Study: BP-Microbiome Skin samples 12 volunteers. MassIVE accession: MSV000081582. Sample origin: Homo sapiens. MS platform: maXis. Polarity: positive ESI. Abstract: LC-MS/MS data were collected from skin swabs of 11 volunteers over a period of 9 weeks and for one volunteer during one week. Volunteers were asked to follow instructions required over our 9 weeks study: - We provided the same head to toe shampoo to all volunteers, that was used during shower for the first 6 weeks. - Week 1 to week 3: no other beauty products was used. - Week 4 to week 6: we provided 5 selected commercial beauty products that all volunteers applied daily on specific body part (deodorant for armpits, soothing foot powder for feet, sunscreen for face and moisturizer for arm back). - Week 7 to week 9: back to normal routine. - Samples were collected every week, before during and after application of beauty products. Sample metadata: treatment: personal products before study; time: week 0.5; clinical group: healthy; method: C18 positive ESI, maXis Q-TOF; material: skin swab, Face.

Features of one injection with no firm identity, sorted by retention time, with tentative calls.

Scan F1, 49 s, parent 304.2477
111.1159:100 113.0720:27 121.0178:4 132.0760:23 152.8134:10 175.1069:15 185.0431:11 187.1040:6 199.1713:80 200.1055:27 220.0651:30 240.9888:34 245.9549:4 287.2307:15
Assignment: Best ion formula, uncertain: C16H34NO4+. Some main peaks are unassigned, so the spectrum may be mixed.

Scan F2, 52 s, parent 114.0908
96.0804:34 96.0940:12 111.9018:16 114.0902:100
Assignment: C6H12NO+; most likely C6H11NO as [M+H]+. No structure assigned. Estimated probability 0.73.
Assigned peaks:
  114.0902 C6H12NO+ precursor
  96.0804 C6H10N+ (H2O lost)

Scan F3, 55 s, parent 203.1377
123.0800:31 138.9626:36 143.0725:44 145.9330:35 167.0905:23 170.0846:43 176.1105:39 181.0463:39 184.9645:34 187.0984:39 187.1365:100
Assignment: Composition C9H19N2O3+; not identified further. A better scan would help confirm this. Some main peaks are unassigned, so the spectrum may be mixed.

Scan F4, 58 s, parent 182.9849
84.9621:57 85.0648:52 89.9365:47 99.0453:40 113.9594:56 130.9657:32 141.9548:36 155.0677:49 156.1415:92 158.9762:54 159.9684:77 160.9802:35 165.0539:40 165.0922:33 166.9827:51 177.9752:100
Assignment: Reads as inorganic or metal-containing ion. A better scan would help confirm this. Estimated probability 0.78.

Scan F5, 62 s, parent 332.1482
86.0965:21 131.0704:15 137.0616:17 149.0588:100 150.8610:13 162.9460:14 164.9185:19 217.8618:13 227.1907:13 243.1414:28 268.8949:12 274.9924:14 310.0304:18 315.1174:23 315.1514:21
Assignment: Composition C18H22NO5+; not identified further. A better scan would help confirm this.

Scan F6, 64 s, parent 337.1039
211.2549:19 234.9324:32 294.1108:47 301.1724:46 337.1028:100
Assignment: Best ion formula, uncertain: C18H18NaO5+. This ion alone may not settle the call. Some main peaks are unassigned, so the spectrum may be mixed.

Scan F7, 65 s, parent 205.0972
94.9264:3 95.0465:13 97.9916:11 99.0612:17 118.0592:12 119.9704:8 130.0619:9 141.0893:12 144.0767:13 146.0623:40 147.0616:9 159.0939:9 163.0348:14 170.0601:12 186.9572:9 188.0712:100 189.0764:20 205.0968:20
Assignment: Composition C11H13N2O2+; not identified further. A better scan would help confirm this. Some main peaks are unassigned, so the spectrum may be mixed.

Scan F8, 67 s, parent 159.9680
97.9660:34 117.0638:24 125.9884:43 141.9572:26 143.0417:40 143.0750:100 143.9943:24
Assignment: Reads as inorganic or metal-containing ion. A better scan would help confirm this. Estimated probability 0.76.

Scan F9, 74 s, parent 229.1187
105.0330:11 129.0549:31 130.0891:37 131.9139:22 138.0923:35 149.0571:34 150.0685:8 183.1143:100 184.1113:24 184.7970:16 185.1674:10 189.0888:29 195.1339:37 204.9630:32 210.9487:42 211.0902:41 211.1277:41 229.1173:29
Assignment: Composition C10H17N2O4+; not identified further. A better scan would help confirm this.

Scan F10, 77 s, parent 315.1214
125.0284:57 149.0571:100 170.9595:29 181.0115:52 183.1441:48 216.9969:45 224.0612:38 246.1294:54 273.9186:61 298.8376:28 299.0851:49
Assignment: Best ion formula, uncertain: C18H19O5+. A better scan would help confirm this. Some main peaks are unassigned, so the spectrum may be mixed.

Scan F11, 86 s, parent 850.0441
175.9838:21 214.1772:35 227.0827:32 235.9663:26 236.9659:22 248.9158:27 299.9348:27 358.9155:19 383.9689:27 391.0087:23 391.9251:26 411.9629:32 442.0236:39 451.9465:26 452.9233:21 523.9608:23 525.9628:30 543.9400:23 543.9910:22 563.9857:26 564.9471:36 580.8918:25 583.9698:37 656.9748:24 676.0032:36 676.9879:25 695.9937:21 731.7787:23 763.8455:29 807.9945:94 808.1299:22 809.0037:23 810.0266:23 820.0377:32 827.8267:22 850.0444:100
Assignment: Mass differences fit CH2O to 820.0377, C3H6 to 807.9945. No formula scored well. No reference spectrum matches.

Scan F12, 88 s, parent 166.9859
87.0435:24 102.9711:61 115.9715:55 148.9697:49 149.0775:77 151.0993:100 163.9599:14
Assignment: Reads as inorganic or metal-containing ion. A better scan would help confirm this. Estimated probability 0.75.

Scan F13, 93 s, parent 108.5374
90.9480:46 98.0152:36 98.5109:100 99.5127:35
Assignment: Reads as inorganic or metal-containing ion. A better scan would help confirm this. Estimated probability 0.71.

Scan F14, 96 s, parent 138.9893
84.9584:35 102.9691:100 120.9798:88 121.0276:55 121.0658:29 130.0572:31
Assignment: Reads as inorganic or metal-containing ion. A better scan would help confirm this. Estimated probability 0.68.

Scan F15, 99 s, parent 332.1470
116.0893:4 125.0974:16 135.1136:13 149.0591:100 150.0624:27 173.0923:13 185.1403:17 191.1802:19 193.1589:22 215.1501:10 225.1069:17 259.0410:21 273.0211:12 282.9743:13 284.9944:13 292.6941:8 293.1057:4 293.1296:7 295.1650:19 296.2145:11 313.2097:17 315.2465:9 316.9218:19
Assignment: Best ion formula, uncertain: C18H22NO5+. A better scan would help confirm this. Some main peaks are unassigned, so the spectrum may be mixed.

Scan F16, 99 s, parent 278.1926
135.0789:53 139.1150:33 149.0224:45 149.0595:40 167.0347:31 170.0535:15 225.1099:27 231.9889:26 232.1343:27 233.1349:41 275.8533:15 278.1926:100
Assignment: Best ion formula, uncertain: C20H24N+. A better scan would help confirm this. Some main peaks are unassigned, so the spectrum may be mixed.
